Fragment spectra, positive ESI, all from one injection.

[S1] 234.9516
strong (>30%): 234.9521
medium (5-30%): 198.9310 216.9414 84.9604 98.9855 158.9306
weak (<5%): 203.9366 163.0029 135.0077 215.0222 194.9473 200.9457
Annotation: Likely inorganic or metal-containing ion. It comes off at 0.0 min.

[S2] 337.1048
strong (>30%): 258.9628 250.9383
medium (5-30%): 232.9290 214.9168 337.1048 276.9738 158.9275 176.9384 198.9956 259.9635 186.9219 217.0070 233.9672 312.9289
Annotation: Tentative composition C18H18NaO5+. This ion alone may not settle the call. Much of the strong signal is not assigned to this ion. It comes off at 0.0 min.

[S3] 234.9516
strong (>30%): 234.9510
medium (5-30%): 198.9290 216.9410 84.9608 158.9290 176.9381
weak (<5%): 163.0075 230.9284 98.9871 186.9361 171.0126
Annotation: Likely inorganic or metal-containing ion. It comes off at 0.1 min.

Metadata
Source: Homo sapiens
MS platform: impact
Study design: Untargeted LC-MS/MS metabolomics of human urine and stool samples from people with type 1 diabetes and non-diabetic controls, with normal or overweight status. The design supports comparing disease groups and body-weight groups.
Material: Urine
Method: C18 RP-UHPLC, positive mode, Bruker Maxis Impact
Clinical group: type 1 diabetes
Data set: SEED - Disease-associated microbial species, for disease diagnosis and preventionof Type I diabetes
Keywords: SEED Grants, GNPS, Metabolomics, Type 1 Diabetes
